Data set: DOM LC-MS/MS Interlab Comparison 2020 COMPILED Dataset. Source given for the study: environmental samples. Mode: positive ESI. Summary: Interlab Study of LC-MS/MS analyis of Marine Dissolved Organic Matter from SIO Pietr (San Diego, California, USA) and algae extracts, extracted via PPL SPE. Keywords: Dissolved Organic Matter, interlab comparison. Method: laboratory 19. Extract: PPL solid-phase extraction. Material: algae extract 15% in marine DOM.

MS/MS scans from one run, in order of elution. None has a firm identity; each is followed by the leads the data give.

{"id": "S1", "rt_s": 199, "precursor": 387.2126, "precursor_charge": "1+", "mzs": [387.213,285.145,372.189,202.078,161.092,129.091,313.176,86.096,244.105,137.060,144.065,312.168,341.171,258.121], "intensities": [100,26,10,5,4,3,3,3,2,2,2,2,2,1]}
Tentative formulas, best first: C18H31N2O7+, score 0.70. Under C18H31N2O7+: fragment formulas: 341.171 C16H25N2O6+, 313.176 C15H25N2O5+, 285.145 C13H21N2O5+, 161.092 C6H13N2O3+, 144.065 C6H10NO3+, 137.060 C8H9O2+, 129.091 C7H13O2+, 86.096 C5H12N+. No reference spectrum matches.

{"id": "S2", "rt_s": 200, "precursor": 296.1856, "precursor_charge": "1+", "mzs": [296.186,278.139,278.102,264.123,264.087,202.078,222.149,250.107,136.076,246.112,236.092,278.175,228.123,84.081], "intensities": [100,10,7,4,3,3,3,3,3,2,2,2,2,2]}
Ion formula C16H26NO4+; adduct and structure open. A better scan would help confirm this.

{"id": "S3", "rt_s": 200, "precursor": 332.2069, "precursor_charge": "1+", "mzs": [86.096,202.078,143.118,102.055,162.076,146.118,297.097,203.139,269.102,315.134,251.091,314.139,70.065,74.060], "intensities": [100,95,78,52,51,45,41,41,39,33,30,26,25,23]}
By mass alone: 162.076 C6H12NO4+, 146.118 C7H16NO2+, 143.118 C7H15N2O+, 102.055 C4H8NO2+, 86.096 C5H12N+, 74.060 C3H8NO+, 70.065 C4H8N+. No formula scored well. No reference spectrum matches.

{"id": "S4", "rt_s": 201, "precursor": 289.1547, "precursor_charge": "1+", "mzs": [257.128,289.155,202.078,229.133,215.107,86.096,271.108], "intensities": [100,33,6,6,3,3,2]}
[M+H]+ of C16H20N2O3; a weak lead is COC(=O)c1ccc(C)cc1C1=NC(C)(C(C)C)C(=O)N1 or something close to it.
Ranked candidates for C16H20N2O3 [M+H]+: 0.33 COC(=O)c1ccc(C)cc1C1=NC(C)(C(C)C)C(=O)N1 | 0.16 Imazamethabenz methyl (meta), COC(=O)c1cc(C)ccc1C1=NC(C)(C(C)C)C(=O)N1 | 0.06 Rollipyrrole, C=CC1=C(C)C(=O)NC1(C=C1NC(=O)C(CC)=C1C)OC | 0.04 CCC1=C(C)C(=O)NC1=Cc1[nH]c(C)c(C(=O)OC)c1C | 0.41 other
Peak formulas, by exact mass: 229.133: C14H17N2O+ (loss of C2H4O2) | 257.128: C15H17N2O2+ (loss of CH4O) | 289.155: C16H21N2O3+ (precursor)

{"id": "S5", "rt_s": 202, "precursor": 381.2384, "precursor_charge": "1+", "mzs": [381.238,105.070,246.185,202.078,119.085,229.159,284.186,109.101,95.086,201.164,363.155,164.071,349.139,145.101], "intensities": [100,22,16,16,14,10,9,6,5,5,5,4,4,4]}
Best ion formula, uncertain: C20H33N2O5+. Another ion of the same compound would help confirm this.
Peak formulas, by exact mass: 95.086: C7H11+ | 105.070: C8H9+ | 109.101: C8H13+ | 119.085: C9H11+ | 145.101: C11H13+ | 164.071: C9H10NO2+ | 201.164: C15H21+ | 229.159: C16H21O+ | 246.185: C16H24NO+ | 284.186: C15H26NO4+ (loss of C5H7NO) | 381.238: C20H33N2O5+ (precursor)

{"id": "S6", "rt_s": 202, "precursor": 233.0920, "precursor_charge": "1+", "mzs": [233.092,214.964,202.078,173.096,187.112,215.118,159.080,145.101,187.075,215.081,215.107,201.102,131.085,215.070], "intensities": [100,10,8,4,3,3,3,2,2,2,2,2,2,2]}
Ion formula C12H13N2O3+; adduct and structure open. A better scan would help confirm this.

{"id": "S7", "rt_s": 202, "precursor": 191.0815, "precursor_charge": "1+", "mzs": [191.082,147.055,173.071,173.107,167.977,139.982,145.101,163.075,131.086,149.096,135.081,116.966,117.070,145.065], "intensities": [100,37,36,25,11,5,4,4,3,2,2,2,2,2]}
C10H11N2O2+; most likely C10H10N2O2 as [M+H]+. No structure assigned.
Ranked candidates for C10H10N2O2 [M+H]+: 0.10 3-(2-Hydroxyethyl)quinazolin-4(3H)-one, O=c1c2ccccc2ncn1CCO | 0.05 2-[(1S)-1-hydroxyethyl]-1H-quinazolin-4-one, CC(O)c1nc(O)c2ccccc2n1 | 0.85 other
Peak formulas, by exact mass: 117.070: C9H9+ (loss of CH2N2O2) | 135.081: C9H11O+ (loss of CN2O) | 147.055: C8H7N2O+ (loss of C2H4O) | 173.071: C10H9N2O+ (loss of H2O) | 191.082: C10H11N2O2+ (precursor)

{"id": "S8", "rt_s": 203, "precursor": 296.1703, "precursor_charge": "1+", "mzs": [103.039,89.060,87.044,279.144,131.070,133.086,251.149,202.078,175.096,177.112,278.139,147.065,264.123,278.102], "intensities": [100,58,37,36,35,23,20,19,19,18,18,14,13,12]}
[M+NH4]+ of C12H22O7; best candidate, uncertain: 1,4,7,10,13,16-hexaoxacyclooctadecan-2-one, O=C1COCCOCCOCCOCCOCCO1.
Ranked candidates for C12H22O7 [M+NH4]+: 0.63 1,4,7,10,13,16-hexaoxacyclooctadecan-2-one, O=C1COCCOCCOCCOCCOCCO1 | 0.37 other
Peak formulas, by exact mass: 87.044: C4H7O2+ | 89.060: C4H9O2+ | 103.039: C4H7O3+ | 131.070: C6H11O3+ | 133.086: C6H13O3+ | 147.065: C6H11O4+ | 175.096: C8H15O4+ | 177.112: C8H17O4+ | 251.149: C11H23O6+ (loss of CH3NO) | 279.144: C12H23O7+ (loss of NH3)

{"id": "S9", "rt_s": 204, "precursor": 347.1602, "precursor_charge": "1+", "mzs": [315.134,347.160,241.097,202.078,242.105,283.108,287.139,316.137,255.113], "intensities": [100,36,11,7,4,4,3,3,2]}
[M+H]+ of C18H22N2O5; a weak lead is COc1cc(-c2nc3c(n2O)C(=O)CC(C)(C)C3)cc(OC)c1OC or something close to it.
Peak formulas, by exact mass: 241.097: C14H13N2O2+ | 315.134: C17H19N2O4+ (loss of CH4O) | 347.160: C18H23N2O5+ (precursor)

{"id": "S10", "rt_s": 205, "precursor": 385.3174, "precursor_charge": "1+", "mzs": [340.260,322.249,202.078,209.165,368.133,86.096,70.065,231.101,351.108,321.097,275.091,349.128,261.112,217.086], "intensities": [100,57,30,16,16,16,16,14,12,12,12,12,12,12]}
Losses from the precursor: C2H7N to 340.260. By mass alone: 86.096 C5H12N+, 70.065 C4H8N+. No formula scored well. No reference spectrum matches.

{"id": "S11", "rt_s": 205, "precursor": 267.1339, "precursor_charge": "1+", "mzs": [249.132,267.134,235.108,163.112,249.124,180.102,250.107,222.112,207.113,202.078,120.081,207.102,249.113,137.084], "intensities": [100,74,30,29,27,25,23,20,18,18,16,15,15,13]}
Losses from the precursor: NH3 to 250.107, H2O to 249.124, CH4O to 235.108, CH3NO to 222.112. By mass alone: 163.112 C11H15O+, 120.081 C8H10N+. No formula scored well. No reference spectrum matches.

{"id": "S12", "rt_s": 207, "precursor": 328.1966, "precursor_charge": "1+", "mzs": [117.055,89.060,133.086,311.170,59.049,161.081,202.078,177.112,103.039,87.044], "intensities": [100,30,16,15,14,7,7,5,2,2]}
[M+NH4]+ of C13H26O8, probably COC(=O)COCCOCCOCCOCCOCCO. Likely class: Carboxylic acids and derivatives.
Ranked candidates for C13H26O8 [M+NH4]+: 0.72 COC(=O)COCCOCCOCCOCCOCCO | 0.28 other
Peak formulas, by exact mass: 59.049: C3H7O+ | 89.060: C4H9O2+ from *CCOCCO | 117.055: C5H9O3+ | 133.086: C6H13O3+ from *CCOCCOCCO | 161.081: C7H13O4+ | 177.112: C8H17O4+ from *CCOCCOCCOCCO | 311.170: C13H27O8+ (loss of NH3)

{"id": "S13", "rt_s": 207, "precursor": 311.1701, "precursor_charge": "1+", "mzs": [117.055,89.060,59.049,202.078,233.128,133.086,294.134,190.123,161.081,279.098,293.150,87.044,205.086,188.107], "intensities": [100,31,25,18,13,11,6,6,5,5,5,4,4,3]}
C13H27O8+; most likely C13H26O8 as [M+H]+. No structure assigned.
Ranked candidates for C13H26O8 [M+H]+: 0.18 COC(=O)COCCOCCOCCOCCOCCO | 0.82 other
Peak formulas, by exact mass: 59.049: C3H7O+ | 87.044: C4H7O2+ | 89.060: C4H9O2+ | 117.055: C5H9O3+ | 133.086: C6H13O3+ | 161.081: C7H13O4+

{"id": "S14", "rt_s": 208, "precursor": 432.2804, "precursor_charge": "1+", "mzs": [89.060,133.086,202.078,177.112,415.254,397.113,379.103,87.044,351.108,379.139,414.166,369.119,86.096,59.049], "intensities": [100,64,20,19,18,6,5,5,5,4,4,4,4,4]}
[M+NH4]+ of C18H38O10, probably Nonaethylene glycol, OCCOCCOCCOCCOCCOCCOCCOCCOCCO.
Ranked candidates for C18H38O10 [M+NH4]+: 0.84 Nonaethylene glycol, OCCOCCOCCOCCOCCOCCOCCOCCOCCO | 0.16 other
Peak formulas, by exact mass: 87.044: C4H7O2+ | 89.060: C4H9O2+ from *CCOCCO | 133.086: C6H13O3+ from *CCOCCOCCO | 177.112: C8H17O4+ from *CCOCCOCCOCCO | 415.254: C18H39O10+ (loss of NH3)

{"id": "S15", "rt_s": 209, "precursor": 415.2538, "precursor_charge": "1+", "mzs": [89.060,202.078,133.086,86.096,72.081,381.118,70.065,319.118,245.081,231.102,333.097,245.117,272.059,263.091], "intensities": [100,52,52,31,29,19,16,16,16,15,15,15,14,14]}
By mass alone: 133.086 C6H13O3+, 89.060 C4H9O2+, 86.096 C5H12N+, 72.081 C4H10N+, 70.065 C4H8N+. No formula scored well. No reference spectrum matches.
